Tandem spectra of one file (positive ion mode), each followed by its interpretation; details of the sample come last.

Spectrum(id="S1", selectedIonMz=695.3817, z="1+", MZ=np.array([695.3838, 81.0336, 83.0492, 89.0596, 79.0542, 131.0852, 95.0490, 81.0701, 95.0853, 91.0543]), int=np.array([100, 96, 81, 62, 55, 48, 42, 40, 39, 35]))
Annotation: Fragments with one fitting formula: 131.0852 C10H11+, 95.0853 C7H11+, 91.0543 C7H7+, 89.0596 C4H9O2+, 83.0492 C5H7O+, 81.0701 C6H9+, 81.0336 C5H5O+, 79.0542 C6H7+. Often a marker: 91.0543 (benzyl or tropylium), 89.0596 (polyethylene glycol unit); isomers are possible. No formula scored well. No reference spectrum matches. Elutes at 251 s.

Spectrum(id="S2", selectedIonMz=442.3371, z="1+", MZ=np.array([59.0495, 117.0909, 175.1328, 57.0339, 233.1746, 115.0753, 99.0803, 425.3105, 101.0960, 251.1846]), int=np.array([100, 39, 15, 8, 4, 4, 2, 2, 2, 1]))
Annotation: Likely PPG (7), CC(O)COC(C)COC(C)COC(C)COC(C)COC(C)COC(C)CO (C21H44O8, [M+NH4]+). Likely class: Organooxygen compounds. (p = 0.86). Elutes at 251 s.
Possible structures for C21H44O8 [M+NH4]+ (probability): PPG (7), CC(O)COC(C)COC(C)COC(C)COC(C)COC(C)COC(C)CO, p=86%; CC(O)COCC(C)OCC(C)OCC(C)OCC(C)OCC(C)OCC(C)O, p=3%; none of these, p=11%
Annotated peaks: 57.0339 C3H5O+; 59.0495 C3H7O+; 117.0909 C6H13O2+; 175.1328 C9H19O3+; 233.1746 C12H25O4+

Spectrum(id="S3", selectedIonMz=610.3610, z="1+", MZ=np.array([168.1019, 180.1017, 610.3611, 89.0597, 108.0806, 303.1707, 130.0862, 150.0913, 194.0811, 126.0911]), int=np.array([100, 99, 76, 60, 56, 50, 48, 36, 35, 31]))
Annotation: Tentative composition C33H48N5O6+. This scan alone may not settle the call. (p = 0.70). Elutes at 252 s.
Annotated peaks: 108.0806 C7H10N+; 126.0911 C7H12NO+; 130.0862 C6H12NO2+; 150.0913 C9H12NO+; 168.1019 C9H14NO2+; 180.1017 C10H14NO2+; 194.0811 C10H12NO3+; 303.1707 C17H23N2O3+; 610.3611 C33H48N5O6+ precursor

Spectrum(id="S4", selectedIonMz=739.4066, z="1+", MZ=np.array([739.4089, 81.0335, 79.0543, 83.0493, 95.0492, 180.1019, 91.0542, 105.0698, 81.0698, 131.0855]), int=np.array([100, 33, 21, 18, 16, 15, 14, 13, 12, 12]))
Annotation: Fragments with one fitting formula: 131.0855 C10H11+, 105.0698 C8H9+, 95.0492 C6H7O+, 91.0542 C7H7+, 83.0493 C5H7O+, 81.0698 C6H9+, 81.0335 C5H5O+, 79.0543 C6H7+. Often a marker: 91.0542 (benzyl or tropylium); isomers are possible. No formula scored well. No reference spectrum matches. Elutes at 252 s.

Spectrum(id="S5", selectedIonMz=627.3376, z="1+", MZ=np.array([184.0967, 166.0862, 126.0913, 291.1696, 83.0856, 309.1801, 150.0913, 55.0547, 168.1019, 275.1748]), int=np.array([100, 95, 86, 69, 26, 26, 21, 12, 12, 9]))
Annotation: Tentative composition C33H47N4O8+. Likely class: Tetrapyrroles and derivatives. (p = 0.81). Elutes at 254 s.
Annotated peaks: 55.0547 C4H7+; 83.0856 C6H11+; 126.0913 C7H12NO+; 150.0913 C9H12NO+; 166.0862 C9H12NO2+; 168.1019 C9H14NO2+; 184.0967 C9H14NO3+; 275.1748 C16H23N2O2+; 291.1696 C16H23N2O3+; 309.1801 C16H25N2O4+

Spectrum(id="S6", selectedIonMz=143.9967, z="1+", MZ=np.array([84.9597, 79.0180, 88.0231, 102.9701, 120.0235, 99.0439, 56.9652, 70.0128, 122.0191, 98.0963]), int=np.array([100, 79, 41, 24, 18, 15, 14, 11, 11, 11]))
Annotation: Reads as inorganic or metal-containing ion. This scan alone may not settle the call. (p = 0.78). Elutes at 254 s.

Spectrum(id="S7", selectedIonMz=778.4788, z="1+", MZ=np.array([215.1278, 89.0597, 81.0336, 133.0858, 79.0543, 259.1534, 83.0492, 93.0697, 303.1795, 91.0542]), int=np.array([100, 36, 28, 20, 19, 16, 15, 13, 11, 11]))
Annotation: Likely formula C35H68O17 ([M+NH4]+, ion C35H72NO17+). (p = 0.76). Elutes at 255 s.
Possible structures for C35H68O17 [M+NH4]+ (probability): O=C(O)CCCCCCCC(=O)OCCOCCOCCOCCOCCOCCOCCOCCOCCOCCOCCOCCOCCO (in silico), p=22%; none of these, p=78%
Annotated peaks: 79.0543 C6H7+; 81.0336 C5H5O+; 83.0492 C5H7O+; 89.0597 C4H9O2+; 91.0542 C7H7+; 93.0697 C7H9+; 215.1278 C11H19O4+; 259.1534 C13H23O5+; 303.1795 C15H27O6+

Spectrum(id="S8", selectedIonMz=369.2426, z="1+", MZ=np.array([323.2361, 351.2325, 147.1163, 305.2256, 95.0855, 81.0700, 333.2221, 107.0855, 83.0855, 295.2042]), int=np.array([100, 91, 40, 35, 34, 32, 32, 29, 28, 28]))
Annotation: Neutral losses: H2O to 351.2325, 2 H2O to 333.2221, CH2O2 to 323.2361, CH2O2 + H2O to 305.2256. Fragments with one fitting formula: 147.1163 C11H15+, 107.0855 C8H11+, 95.0855 C7H11+, 83.0855 C6H11+, 81.0700 C6H9+. No formula scored well. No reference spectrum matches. Elutes at 255 s.

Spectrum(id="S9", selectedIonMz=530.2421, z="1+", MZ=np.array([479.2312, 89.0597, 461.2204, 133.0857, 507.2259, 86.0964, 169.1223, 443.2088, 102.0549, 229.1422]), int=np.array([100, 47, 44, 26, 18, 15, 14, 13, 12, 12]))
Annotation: Tentative formulas, best first: C25H40NO9S+, score 0.51. If C25H40NO9S+: fragments: 461.2204 C22H37O8S+, 443.2088 C22H35O7S+, 229.1422 C12H21O4+, 169.1223 C10H17O2+, 89.0597 C4H9O2+. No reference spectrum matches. Elutes at 256 s.

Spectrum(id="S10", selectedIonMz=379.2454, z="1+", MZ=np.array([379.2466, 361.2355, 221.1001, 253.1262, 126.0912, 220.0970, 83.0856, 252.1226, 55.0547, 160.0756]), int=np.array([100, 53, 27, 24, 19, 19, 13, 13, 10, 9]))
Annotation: Tentative composition C22H35O5+. This scan alone may not settle the call. Elutes at 257 s.

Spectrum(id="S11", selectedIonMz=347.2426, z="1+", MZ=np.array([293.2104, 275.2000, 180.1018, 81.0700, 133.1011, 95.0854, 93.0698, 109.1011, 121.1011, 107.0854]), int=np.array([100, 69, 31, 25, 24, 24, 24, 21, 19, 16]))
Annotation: Likely formula C18H34O6 ([M+H]+, ion C18H35O6+). Likely class: Fatty Acyls. (p = 0.98). Elutes at 257 s.
Possible structures for C18H34O6 [M+H]+ (probability): Phloionic acid, O=C(O)CCCCCCCC(O)C(O)CCCCCCCC(=O)O, p=30%; none of these, p=70%
Annotated peaks: 81.0700 C6H9+; 93.0698 C7H9+; 95.0854 C7H11+; 107.0854 C8H11+; 109.1011 C8H13+; 121.1011 C9H13+; 275.2000 C18H27O2+ (H8O4 lost); 293.2104 C18H29O3+ (3 H2O lost)

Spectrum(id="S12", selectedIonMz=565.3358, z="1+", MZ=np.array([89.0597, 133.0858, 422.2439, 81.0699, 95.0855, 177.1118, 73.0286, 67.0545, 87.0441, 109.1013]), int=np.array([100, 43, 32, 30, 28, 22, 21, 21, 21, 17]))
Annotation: Tentative composition C31H49O9+. (p = 0.56). Elutes at 258 s.
Annotated peaks: 67.0545 C5H7+; 73.0286 C3H5O2+; 81.0699 C6H9+; 87.0441 C4H7O2+; 95.0855 C7H11+; 109.1013 C8H13+

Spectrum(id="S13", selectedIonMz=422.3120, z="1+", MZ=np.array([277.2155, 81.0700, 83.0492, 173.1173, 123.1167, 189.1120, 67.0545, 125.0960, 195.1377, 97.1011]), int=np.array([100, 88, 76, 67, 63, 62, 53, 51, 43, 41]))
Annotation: Probably MG 18:1;O3, C21H40O7, as [M+NH4]+. (p = 0.83). Elutes at 259 s.
Annotated peaks: 67.0545 C5H7+; 81.0700 C6H9+; 83.0492 C5H7O+; 97.1011 C7H13+; 123.1167 C9H15+; 125.0960 C8H13O+; 173.1173 C9H17O3+; 189.1120 C9H17O4+; 195.1377 C12H19O2+; 277.2155 C18H29O2+

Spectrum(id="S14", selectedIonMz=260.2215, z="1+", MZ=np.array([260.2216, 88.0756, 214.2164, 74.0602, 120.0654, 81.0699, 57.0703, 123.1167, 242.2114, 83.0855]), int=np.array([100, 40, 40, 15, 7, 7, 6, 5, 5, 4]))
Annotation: Likely formula C14H29NO3 ([M+H]+, ion C14H30NO3+). Likely class: Carboxylic acids and derivatives. (p = 0.98). Elutes at 259 s.
Possible structures for C14H29NO3 [M+H]+ (probability): CCCCCCCCCCN(CCO)CC(=O)O (in silico), p=7%; CCCCCCCCCCNC(C(=O)O)C(C)O, p=4%; none of these, p=89%
Annotated peaks: 57.0703 C4H9+; 74.0602 C3H8NO+; 81.0699 C6H9+; 83.0855 C6H11+; 88.0756 C4H10NO+; 120.0654 C4H10NO3+; 123.1167 C9H15+; 214.2164 C13H28NO+ (CH2O2 lost); 242.2114 C14H28NO2+ (H2O lost); 260.2216 C14H30NO3+ precursor

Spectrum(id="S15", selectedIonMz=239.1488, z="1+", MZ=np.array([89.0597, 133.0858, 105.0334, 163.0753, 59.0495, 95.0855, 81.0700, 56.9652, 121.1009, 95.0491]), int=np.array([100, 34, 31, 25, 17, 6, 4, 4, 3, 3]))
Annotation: [M+H]+ of C10H22O6; probably pentaethylene glycol, OCCOCCOCCOCCOCCO or a near isomer. Likely class: Organooxygen compounds. (p = 0.71). Elutes at 259 s.
Possible structures for C10H22O6 [M+H]+ (probability): pentaethylene glycol, OCCOCCOCCOCCOCCO, p=33%; none of these, p=67%
Annotated peaks: 59.0495 C3H7O+; 81.0700 C6H9+; 89.0597 C4H9O2+; 95.0855 C7H11+; 105.0334 C7H5O+

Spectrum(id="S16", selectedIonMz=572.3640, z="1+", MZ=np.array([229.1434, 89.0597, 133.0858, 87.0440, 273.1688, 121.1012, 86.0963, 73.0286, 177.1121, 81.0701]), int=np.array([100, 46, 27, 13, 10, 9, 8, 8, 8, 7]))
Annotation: Likely formula C26H50O12 ([M+NH4]+, ion C26H54NO12+). (p = 0.77). Elutes at 259 s.
Possible structures for C26H50O12 [M+NH4]+ (probability): O=C(CCCCCCCCC(=O)OCCOCCOCCOCCO)OCCOCCOCCOCCO, p=17%; O=C(O)CCCCCCCCC(=O)OCCOCCOCCOCCOCCOCCOCCOCCO (in silico), p=5%; none of these, p=78%
Annotated peaks: 73.0286 C3H5O2+; 81.0701 C6H9+; 87.0440 C4H7O2+; 89.0597 C4H9O2+; 121.1012 C9H13+; 177.1121 C8H17O4+; 229.1434 C12H21O4+; 273.1688 C14H25O5+

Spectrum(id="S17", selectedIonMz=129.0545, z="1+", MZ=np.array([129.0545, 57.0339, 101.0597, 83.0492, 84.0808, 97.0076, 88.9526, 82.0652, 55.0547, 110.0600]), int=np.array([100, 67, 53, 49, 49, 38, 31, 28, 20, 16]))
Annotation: Neutral losses: CO to 101.0597, CH2O2 to 83.0492, C2H2O3 to 55.0547. Fragments with one fitting formula: 83.0492 C5H7O+, 57.0339 C3H5O+, 55.0547 C4H7+. No formula scored well. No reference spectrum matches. Elutes at 260 s.

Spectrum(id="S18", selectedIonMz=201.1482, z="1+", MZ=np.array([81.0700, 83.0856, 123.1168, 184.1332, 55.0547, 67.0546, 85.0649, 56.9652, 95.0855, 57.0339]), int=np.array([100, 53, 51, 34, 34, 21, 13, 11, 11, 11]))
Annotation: Likely formula C11H20O3 ([M+H]+, ion C11H21O3+). (p = 0.86). Elutes at 260 s.
Annotated peaks: 55.0547 C4H7+; 57.0339 C3H5O+; 67.0546 C5H7+; 81.0700 C6H9+; 83.0856 C6H11+; 85.0649 C5H9O+; 95.0855 C7H11+; 123.1168 C9H15+ (C2H6O3 lost)

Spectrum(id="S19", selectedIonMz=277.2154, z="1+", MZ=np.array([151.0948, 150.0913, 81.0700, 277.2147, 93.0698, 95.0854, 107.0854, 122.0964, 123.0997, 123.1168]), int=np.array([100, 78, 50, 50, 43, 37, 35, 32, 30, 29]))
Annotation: Ion formula C18H29O2+; adduct and structure open. (p = 1.00). Elutes at 260 s.
Annotated peaks: 81.0700 C6H9+; 93.0698 C7H9+; 95.0854 C7H11+; 107.0854 C8H11+; 123.1168 C9H15+; 277.2147 C18H29O2+ precursor

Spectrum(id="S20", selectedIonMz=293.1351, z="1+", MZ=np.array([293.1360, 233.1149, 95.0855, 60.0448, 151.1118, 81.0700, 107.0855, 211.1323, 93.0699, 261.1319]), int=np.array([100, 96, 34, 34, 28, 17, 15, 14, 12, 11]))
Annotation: Tentative composition C14H22NaO5+. (p = 0.69). Elutes at 260 s.
Annotated peaks: 81.0700 C6H9+; 93.0699 C7H9+; 95.0855 C7H11+; 107.0855 C8H11+; 151.1118 C10H15O+; 211.1323 C12H19O3+ (C2H3NaO2 lost); 233.1149 C12H18NaO3+ (C2H4O2 lost); 293.1360 C14H22NaO5+ precursor

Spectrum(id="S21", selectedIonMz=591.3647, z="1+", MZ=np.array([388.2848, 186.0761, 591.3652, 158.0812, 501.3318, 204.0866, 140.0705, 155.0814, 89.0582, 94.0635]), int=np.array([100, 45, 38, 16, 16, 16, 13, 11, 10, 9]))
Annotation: Tentative composition C32H51N2O8+. This scan alone may not settle the call. (p = 0.73). Elutes at 262 s.
Annotated peaks: 140.0705 C7H10NO2+; 155.0814 C7H11N2O2+; 158.0812 C7H12NO3+; 186.0761 C8H12NO4+; 204.0866 C8H14NO5+; 388.2848 C24H38NO3+; 501.3318 C29H45N2O5+ (C3H6O3 lost); 591.3652 C32H51N2O8+ precursor

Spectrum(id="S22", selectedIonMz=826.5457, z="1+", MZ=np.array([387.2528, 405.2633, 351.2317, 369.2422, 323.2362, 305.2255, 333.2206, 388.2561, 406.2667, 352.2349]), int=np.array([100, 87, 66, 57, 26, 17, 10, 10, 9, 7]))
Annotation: [2M+NH4]+ of C24H36O5; a weak lead is 3a-7,12-diketo-cholanic-acid, CC(CCC(=O)O)C1CCC2C3C(=O)CC4CC(O)CCC4(C)C3CC(=O)C12C or something close to it. Likely class: Steroids and steroid derivatives. Another ion of the same compound would help confirm this. (p = 0.61). Elutes at 262 s.
Annotated peaks: 305.2255 C23H29+; 323.2362 C23H31O+; 333.2206 C24H29O+; 351.2317 C24H31O2+; 369.2422 C24H33O3+; 387.2528 C24H35O4+; 405.2633 C24H37O5+

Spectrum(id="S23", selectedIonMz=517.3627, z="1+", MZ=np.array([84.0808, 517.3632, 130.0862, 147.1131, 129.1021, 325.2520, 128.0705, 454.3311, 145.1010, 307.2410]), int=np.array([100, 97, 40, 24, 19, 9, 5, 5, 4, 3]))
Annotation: Tentative composition C30H49N2O5+. (p = 0.68). Elutes at 262 s.
Possible structures for C30H48N2O5 [M+H]+ (probability): CC(CCC(=O)NC(CCCCN)C(=O)O)C1CCC2C3CCC4CC(=O)CCC4(C)C3CC(=O)C12C (in silico), p=10%; CC(CCC(=O)NC(CCCCN)C(=O)O)C1CCC2C3C(=O)CC4CCCCC4(C)C3CC(=O)C12C (in silico), p=4%; none of these, p=86%
Annotated peaks: 84.0808 C5H10N+; 128.0705 C6H10NO2+; 129.1021 C6H13N2O+; 130.0862 C6H12NO2+; 145.1010 C11H13+; 147.1131 C6H15N2O2+; 325.2520 C23H33O+; 454.3311 C29H44NO3+ (CH5NO2 lost); 517.3632 C30H49N2O5+ precursor

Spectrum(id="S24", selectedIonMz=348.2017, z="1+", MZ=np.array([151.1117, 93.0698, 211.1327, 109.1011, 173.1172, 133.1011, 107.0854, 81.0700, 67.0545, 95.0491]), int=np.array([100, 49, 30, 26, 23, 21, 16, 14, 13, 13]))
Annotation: Likely formula C16H26O7 ([M+NH4]+, ion C16H30NO7+). (p = 0.90). Elutes at 264 s.
Annotated peaks: 67.0545 C5H7+; 81.0700 C6H9+; 93.0698 C7H9+; 95.0491 C6H7O+; 107.0854 C8H11+; 109.1011 C8H13+; 151.1117 C10H15O+; 173.1172 C9H17O3+; 211.1327 C12H19O3+

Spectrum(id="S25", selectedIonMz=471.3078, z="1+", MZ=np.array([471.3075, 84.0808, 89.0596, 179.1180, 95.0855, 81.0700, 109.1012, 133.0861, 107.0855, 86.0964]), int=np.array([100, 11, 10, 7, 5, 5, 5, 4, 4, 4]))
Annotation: Fragments with one fitting formula: 109.1012 C8H13+, 107.0855 C8H11+, 95.0855 C7H11+, 89.0596 C4H9O2+, 86.0964 C5H12N+, 84.0808 C5H10N+, 81.0700 C6H9+. Often a marker: 89.0596 (polyethylene glycol unit), 86.0964 (leucine or isoleucine immonium), 84.0808 (lysine or pipecolate immonium); isomers are possible. No formula scored well. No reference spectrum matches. Elutes at 264 s.

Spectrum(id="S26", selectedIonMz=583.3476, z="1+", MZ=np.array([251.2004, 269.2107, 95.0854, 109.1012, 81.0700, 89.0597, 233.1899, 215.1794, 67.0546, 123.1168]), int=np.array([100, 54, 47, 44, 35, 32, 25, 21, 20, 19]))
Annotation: Likely formula C31H50O10 ([M+H]+, ion C31H51O10+). (p = 0.71). Elutes at 264 s.
Annotated peaks: 67.0546 C5H7+; 81.0700 C6H9+; 89.0597 C4H9O2+; 95.0854 C7H11+; 109.1012 C8H13+; 123.1168 C9H15+; 215.1794 C16H23+; 233.1899 C16H25O+; 251.2004 C16H27O2+; 269.2107 C16H29O3+

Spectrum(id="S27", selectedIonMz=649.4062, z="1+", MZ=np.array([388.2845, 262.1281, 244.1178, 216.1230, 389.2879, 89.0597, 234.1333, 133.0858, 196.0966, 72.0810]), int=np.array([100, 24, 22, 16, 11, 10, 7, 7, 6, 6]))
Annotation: Fragments with one fitting formula: 89.0597 C4H9O2+, 72.0810 C4H10N+. Tentative formulas, best first: C35H57N2O9+, score 0.09. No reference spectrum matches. Elutes at 265 s.

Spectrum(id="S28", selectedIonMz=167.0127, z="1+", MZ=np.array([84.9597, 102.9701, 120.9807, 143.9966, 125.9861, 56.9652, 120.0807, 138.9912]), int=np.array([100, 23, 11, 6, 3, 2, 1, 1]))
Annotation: Reads as inorganic or metal-containing ion. (p = 0.80). Elutes at 265 s.

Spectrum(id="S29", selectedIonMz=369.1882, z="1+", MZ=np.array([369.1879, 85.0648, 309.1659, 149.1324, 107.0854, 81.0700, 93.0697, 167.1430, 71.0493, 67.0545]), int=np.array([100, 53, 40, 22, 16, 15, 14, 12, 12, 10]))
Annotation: Fragments with one fitting formula: 149.1324 C11H17+, 107.0854 C8H11+, 93.0697 C7H9+, 85.0648 C5H9O+, 81.0700 C6H9+, 71.0493 C4H7O+, 67.0545 C5H7+. No formula scored well. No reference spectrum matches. Elutes at 266 s.

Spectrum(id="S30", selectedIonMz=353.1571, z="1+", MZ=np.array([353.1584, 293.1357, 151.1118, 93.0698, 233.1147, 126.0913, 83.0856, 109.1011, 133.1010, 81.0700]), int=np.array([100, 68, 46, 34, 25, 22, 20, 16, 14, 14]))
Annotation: Neutral losses: C2H4O2 to 293.1357. Fragments with one fitting formula: 151.1118 C10H15O+, 126.0913 C7H12NO+, 109.1011 C8H13+, 93.0698 C7H9+, 83.0856 C6H11+, 81.0700 C6H9+. No formula scored well. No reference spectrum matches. Elutes at 266 s.

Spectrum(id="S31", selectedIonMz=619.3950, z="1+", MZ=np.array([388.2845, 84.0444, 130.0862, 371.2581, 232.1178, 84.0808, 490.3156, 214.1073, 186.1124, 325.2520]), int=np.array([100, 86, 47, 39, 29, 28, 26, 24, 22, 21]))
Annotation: Tentative composition C34H55N2O8+. Another ion of the same compound would help confirm this. (p = 0.59). Elutes at 266 s.
Annotated peaks: 84.0444 C4H6NO+; 84.0808 C5H10N+; 130.0862 C6H12NO2+; 186.1124 C9H16NO3+; 214.1073 C10H16NO4+; 232.1178 C10H18NO5+; 325.2520 C23H33O+; 371.2581 C24H35O3+; 388.2845 C24H38NO3+; 490.3156 C28H44NO6+

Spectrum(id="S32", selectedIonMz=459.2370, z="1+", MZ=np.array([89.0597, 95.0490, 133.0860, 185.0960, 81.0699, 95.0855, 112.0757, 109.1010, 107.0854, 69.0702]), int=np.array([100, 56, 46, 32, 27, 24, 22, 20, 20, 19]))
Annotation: Fragments with one fitting formula: 112.0757 C6H10NO+, 109.1010 C8H13+, 107.0854 C8H11+, 95.0855 C7H11+, 89.0597 C4H9O2+, 81.0699 C6H9+, 69.0702 C5H9+. Often a marker: 89.0597 (polyethylene glycol unit); isomers are possible. No formula scored well. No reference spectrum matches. Elutes at 267 s.

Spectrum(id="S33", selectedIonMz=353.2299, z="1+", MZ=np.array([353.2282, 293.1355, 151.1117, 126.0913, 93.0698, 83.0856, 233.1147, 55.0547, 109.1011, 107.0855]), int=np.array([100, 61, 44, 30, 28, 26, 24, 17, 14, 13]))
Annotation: Fragments with one fitting formula: 151.1117 C10H15O+, 109.1011 C8H13+, 107.0855 C8H11+, 93.0698 C7H9+, 83.0856 C6H11+, 55.0547 C4H7+. No formula scored well. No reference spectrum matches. Elutes at 267 s.

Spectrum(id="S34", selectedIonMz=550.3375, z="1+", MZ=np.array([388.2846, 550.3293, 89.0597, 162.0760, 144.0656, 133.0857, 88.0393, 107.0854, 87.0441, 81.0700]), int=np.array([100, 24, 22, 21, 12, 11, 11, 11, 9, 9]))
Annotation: Tentative composition C30H48NO8+. (p = 0.80). Elutes at 267 s.
Annotated peaks: 81.0700 C6H9+; 87.0441 C4H7O2+; 88.0393 C3H6NO2+; 107.0854 C8H11+; 144.0656 C6H10NO3+; 162.0760 C6H12NO4+; 388.2846 C24H38NO3+

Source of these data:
Species: Homo sapiens
Acquired on: Q Exactive
Study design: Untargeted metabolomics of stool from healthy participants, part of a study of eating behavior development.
Clinical group: healthy
Extract: ethanol-water (9:1)
Method: C18 RP-UHPLC, Q Exactive, positive mode
Material: stool
Dataset: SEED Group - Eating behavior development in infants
